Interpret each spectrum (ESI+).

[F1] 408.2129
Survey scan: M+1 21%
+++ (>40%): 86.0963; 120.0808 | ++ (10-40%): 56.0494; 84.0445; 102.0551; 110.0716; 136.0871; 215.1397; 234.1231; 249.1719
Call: C20H30N3O6+; most likely C20H29N3O6 as [M+H]+. No structure assigned. Class: Polypeptides. Retention time: 5.7 min. Collision energy 50.
Chance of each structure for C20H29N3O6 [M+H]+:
16% Glu-Leu-Phe, CC(C)CC(NC(=O)C(N)CCC(=O)O)C(=O)NC(Cc1ccccc1)C(=O)O
11% Glu-Ile-Phe, CCC(C)C(NC(=O)C(N)CCC(=O)O)C(=O)NC(Cc1ccccc1)C(=O)O
73% something else
Assigned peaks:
56.0494 = C3H6N+
84.0445 = C4H6NO+
86.0963 = C5H12N+
102.0551 = C4H8NO2+
110.0716 = C5H8N3+
120.0808 = C8H10N+
136.0871 = C7H10N3+
215.1397 = C10H19N2O3+ loss of C10H11NO3
234.1231 = C12H16N3O2+ loss of C8H14O4
249.1719 = C15H23NO2+•

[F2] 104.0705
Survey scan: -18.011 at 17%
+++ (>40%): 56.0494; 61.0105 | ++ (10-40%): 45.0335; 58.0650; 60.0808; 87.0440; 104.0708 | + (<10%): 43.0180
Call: C4H10NO2+; most likely C4H9NO2 as [M+H]+. No structure assigned. Retention time: 5.7 min. Collision energy 50.
Assigned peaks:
43.0180 = C2H3O+ loss of C2H7NO
45.0335 = C2H5O+ loss of C2H5NO
56.0494 = C3H6N+ loss of CH4O2
58.0650 = C3H8N+ loss of CH2O2
60.0808 = C3H10N+ loss of CO2
87.0440 = C4H7O2+ loss of NH3
104.0708 = C4H10NO2+ precursor

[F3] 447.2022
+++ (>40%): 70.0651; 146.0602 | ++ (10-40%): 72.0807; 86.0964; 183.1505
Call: Best ion formula, uncertain: C25H27N4O4+. The spectrum may be mixed. Retention time: 5.7 min. Collision energy 50.
Assigned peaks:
70.0651 = C4H8N+
72.0807 = C4H10N+
86.0964 = C5H12N+
146.0602 = C9H8NO+

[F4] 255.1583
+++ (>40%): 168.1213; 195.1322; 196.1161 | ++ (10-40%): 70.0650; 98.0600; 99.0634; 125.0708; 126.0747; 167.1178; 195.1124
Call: Low-mass fragments fit 70.0650 C4H8N+. Possible markers: 70.0650 (proline immonium). The spectrum may be mixed. Retention time: 5.7 min. Collision energy 50.

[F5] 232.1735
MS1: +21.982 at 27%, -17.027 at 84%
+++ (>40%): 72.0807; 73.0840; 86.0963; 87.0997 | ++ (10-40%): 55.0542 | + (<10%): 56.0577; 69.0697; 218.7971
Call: [M+H]+ of C11H22N2O3; a weak lead is ValylIsoleucine, CCC(C)C(NC(=O)C(N)C(C)C)C(=O)O or something close to it. Class: Carboxylic acids and derivatives. The selected precursor is its M+1 isotope peak. Retention time: 5.7 min. Collision energy 50.

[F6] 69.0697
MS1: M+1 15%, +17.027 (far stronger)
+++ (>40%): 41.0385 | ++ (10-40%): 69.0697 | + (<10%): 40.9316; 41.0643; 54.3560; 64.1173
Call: Best ion formula, uncertain: C5H9+. Retention time: 5.7 min. Collision energy 50.
Assigned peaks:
41.0385 = C3H5+ loss of C2H4
69.0697 = C5H9+ precursor

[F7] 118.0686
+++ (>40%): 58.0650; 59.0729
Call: Best ion formula, uncertain: C5H12NS+. The spectrum may be mixed. Retention time: 5.7 min. Collision energy 50.
Assigned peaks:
58.0650 = C3H8N+ loss of C2H4S

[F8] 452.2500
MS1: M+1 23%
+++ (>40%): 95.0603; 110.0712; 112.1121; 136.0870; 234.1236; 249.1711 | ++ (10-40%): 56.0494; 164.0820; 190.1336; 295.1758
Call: Best ion formula, uncertain: C21H34N5O6+. A better scan would help confirm this. Retention time: 5.7 min. Collision energy 50.
Assigned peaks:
56.0494 = C3H6N+
95.0603 = C5H7N2+
110.0712 = C5H8N3+
112.1121 = C7H14N+
136.0870 = C7H10N3+
164.0820 = C8H10N3O+
190.1336 = C11H16N3+
234.1236 = C12H16N3O2+
249.1711 = C13H21N4O+
295.1758 = C14H23N4O3+ loss of C7H11NO3

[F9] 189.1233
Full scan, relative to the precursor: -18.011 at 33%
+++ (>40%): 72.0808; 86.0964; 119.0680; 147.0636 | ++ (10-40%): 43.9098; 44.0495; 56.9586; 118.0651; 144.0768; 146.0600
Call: C8H17N2O3+; most likely C8H16N2O3 as [M+H]+. No structure assigned. Retention time: 5.7 min. Collision energy 50.

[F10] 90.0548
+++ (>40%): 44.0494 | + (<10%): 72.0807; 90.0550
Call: Ion formula C3H8NO2+; adduct and structure open. Class: Carboxylic acids and derivatives. Possibly formed in the source. Retention time: 5.7 min. Collision energy 50.
Assigned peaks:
44.0494 = C2H6N+ loss of CH2O2
90.0550 = C3H8NO2+ precursor

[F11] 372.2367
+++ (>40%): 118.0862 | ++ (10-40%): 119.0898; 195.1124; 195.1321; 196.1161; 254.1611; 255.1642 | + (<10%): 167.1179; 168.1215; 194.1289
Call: Low-mass fragments fit 167.1179 C9H15N2O+, 118.0862 C5H12NO2+. The spectrum may be mixed. Retention time: 5.7 min. Collision energy 50.

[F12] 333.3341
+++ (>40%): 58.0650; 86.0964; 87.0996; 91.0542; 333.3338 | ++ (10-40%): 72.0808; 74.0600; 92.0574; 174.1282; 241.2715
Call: Likely Benzyl-dimethyl-tetradecylammonium, CCCCCCCCCCCCCC[N+](C)(C)Cc1ccccc1 or a close isomer (C23H42N, [M]+). Class: Benzene and substituted derivatives. The selected precursor is its M+1 isotope peak. The spectrum may be mixed. Retention time: 5.8 min. Collision energy 50.

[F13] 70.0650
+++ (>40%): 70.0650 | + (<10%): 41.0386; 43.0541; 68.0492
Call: Ion formula C4H8N+; adduct and structure open. Possibly formed in the source. Retention time: 5.8 min. Collision energy 50.
Assigned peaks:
41.0386 = C3H5+ loss of CH3N
43.0541 = C3H7+ loss of HCN
70.0650 = C4H8N+ precursor

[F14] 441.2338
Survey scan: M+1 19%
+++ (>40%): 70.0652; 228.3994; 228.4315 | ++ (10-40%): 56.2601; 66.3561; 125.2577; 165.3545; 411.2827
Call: Ion formula C20H33N4O7+; adduct and structure open. A better scan would help confirm this. Much of the strong signal is not assigned to this ion. Retention time: 5.8 min. Collision energy 50.

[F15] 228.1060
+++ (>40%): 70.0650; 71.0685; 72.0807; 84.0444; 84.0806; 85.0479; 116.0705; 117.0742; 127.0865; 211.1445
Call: Ion formula C10H15N2O4+; adduct and structure open. Class: Carboxylic acids and derivatives. The selected precursor is its M+1 isotope peak. The spectrum may be mixed. Retention time: 5.8 min. Collision energy 50.

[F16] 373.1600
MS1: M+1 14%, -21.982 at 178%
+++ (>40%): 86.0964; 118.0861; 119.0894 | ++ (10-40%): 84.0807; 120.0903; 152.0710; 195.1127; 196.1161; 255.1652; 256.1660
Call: C14H27N3NaO5S+; most likely C14H27N3O5S as [M+Na]+. No structure assigned. The selected precursor is its M+1 isotope peak. Retention time: 5.8 min. Collision energy 50.

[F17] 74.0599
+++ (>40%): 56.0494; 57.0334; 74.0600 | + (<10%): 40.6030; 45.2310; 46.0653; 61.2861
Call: Ion formula C3H8NO+; adduct and structure open. Possibly formed in the source. Retention time: 5.8 min. Collision energy 50.
Assigned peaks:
46.0653 = C2H8N+ loss of CO
56.0494 = C3H6N+ loss of H2O
57.0334 = C3H5O+ loss of NH3
74.0600 = C3H8NO+ precursor

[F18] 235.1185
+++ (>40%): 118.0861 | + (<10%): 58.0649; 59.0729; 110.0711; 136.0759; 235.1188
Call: [M+H]+ of C11H14N4O2, probably Cyclo(his-pro), O=C1C(Cc2cnc[nH]2)N=C(O)C2CCCN12. Class: Carboxylic acids and derivatives. A better scan would help confirm this. The spectrum may be mixed. Retention time: 5.8 min. Collision energy 50.
Chance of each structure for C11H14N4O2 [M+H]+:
81% Cyclo(his-pro), O=C1C(Cc2cnc[nH]2)N=C(O)C2CCCN12
19% something else
Assigned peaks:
58.0649 = C3H8N+ loss of C8H7N3O2
118.0861 = C5H12NO2+ loss of C6H3N3
235.1188 = C11H15N4O2+ precursor

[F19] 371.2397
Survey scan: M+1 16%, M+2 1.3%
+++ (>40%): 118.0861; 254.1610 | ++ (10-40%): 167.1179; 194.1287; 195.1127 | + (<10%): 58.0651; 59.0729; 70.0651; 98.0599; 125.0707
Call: Formula candidates: C16H31N6O4+ (97% of fragment height). The first would be C16H30N6O4 as [M+H]+. Assuming C16H31N6O4+: peaks explained: 254.1610 C11H20N5O2+, 195.1127 C10H15N2O2+, 194.1287 C10H16N3O+, 167.1179 C9H15N2O+, 125.0707 C6H9N2O+, 118.0861 C5H12NO2+, 98.0599 C5H8NO+, 70.0651 C4H8N+. Retention time: 5.8 min. Collision energy 50.

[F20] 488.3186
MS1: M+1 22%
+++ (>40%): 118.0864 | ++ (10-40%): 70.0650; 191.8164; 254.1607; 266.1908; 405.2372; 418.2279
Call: Low-mass fragments fit 118.0864 C5H12NO2+, 70.0650 C4H8N+. Possible markers: 70.0650 (proline immonium). Retention time: 5.8 min. Collision energy 50.

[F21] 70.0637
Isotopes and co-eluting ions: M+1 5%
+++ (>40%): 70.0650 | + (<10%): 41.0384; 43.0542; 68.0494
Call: Best ion formula, uncertain: C4H8N+. Retention time: 5.8 min. Collision energy 50.
Assigned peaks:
41.0384 = C3H5+ loss of CH3N
43.0542 = C3H7+ loss of HCN
70.0650 = C4H8N+ precursor

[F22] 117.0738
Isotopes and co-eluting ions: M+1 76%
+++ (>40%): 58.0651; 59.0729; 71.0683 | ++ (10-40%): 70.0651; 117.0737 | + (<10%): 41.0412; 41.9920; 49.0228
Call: [M+H]+ of C5H9NO2, probably Proline, O=C(O)C1CCCN1. Class: Carboxylic acids and derivatives. The selected precursor is its M+1 isotope peak. Retention time: 5.8 min. Collision energy 50.

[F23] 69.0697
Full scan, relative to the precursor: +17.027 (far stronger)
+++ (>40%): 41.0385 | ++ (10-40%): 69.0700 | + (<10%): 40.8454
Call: Ion formula C5H9+; adduct and structure open. A better scan would help confirm this. Retention time: 5.8 min. Collision energy 50.
Assigned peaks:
41.0385 = C3H5+ loss of C2H4
69.0700 = C5H9+ precursor

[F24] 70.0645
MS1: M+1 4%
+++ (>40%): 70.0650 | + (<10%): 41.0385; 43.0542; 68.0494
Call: Best ion formula, uncertain: C4H8N+. Retention time: 5.8 min. Collision energy 50.
Assigned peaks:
41.0385 = C3H5+ loss of CH3N
43.0542 = C3H7+ loss of HCN
70.0650 = C4H8N+ precursor

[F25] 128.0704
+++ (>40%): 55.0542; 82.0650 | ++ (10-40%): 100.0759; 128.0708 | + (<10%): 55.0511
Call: C6H10NO2+; most likely C6H9NO2 as [M+H]+. No structure assigned. Class: Carboxylic acids and derivatives. Retention time: 5.8 min. Collision energy 50.
Chance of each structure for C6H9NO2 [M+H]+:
27% 2,3,4,5-tetrahydropyridine-2-carboxylic acid, O=C(O)C1CCCC=N1
9% 4-Methylene-proline, C=C1CNC(C(=O)O)C1
3% 3-methylidenepyrrolidine-2-carboxylic acid, C=C1CCNC1C(=O)O
61% something else
Assigned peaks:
55.0542 = C4H7+ loss of C2H3NO2
82.0650 = C5H8N+ loss of CH2O2
100.0759 = C5H10NO+ loss of CO
128.0708 = C6H10NO2+ precursor

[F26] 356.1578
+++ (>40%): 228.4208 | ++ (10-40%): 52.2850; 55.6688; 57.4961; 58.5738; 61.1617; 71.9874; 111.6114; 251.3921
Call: Ion formula C14H27KN3O5+; adduct and structure open. This ion alone may not settle the call. Much of the strong signal is not assigned to this ion. Retention time: 5.8 min. Collision energy 50.

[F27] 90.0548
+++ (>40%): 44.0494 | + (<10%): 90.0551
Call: Ion formula C3H8NO2+; adduct and structure open. A better scan would help confirm this. Retention time: 5.8 min. Collision energy 50.
Chance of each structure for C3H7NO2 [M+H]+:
10% Alanine, CC(N)C(=O)O
4% Sarcosine, CNCC(=O)O
3% beta-Alanine, NCCC(=O)O
83% something else
Assigned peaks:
44.0494 = C2H6N+ loss of CH2O2
90.0551 = C3H8NO2+ precursor

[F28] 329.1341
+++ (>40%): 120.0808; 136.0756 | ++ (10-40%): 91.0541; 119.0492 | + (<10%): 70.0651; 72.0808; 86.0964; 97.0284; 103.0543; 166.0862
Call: Formula candidates: C14H21N2O7+ (83% of fragment height). The first would be C14H20N2O7 as [M+H]+. Assuming C14H21N2O7+: peaks explained: 166.0862 C9H12NO2+, 136.0756 C8H10NO+, 120.0808 C8H10N+, 119.0492 C8H7O+, 103.0543 C8H7+, 97.0284 C5H5O2+, 91.0541 C7H7+, 86.0964 C5H12N+, 72.0808 C4H10N+, 70.0651 C4H8N+. The spectrum may be mixed. Retention time: 5.8 min. Collision energy 50.

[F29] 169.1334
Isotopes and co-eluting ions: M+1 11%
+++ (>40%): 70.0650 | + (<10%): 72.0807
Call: Ion formula C9H17N2O+; adduct and structure open. Retention time: 5.8 min. Collision energy 50.
Assigned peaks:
70.0650 = C4H8N+ loss of C5H9NO
72.0807 = C4H10N+ loss of C5H7NO

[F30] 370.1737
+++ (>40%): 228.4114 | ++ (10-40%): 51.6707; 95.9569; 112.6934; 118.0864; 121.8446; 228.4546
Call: Ion formula C15H29KN3O5+; adduct and structure open. This ion alone may not settle the call. Much of the strong signal is not assigned to this ion. Retention time: 5.8 min. Collision energy 50.

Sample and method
Acquired on: Thermo Orbitrap Exploris 240
Run type: pooled QC
This injection: material: Bacterial cells
Study: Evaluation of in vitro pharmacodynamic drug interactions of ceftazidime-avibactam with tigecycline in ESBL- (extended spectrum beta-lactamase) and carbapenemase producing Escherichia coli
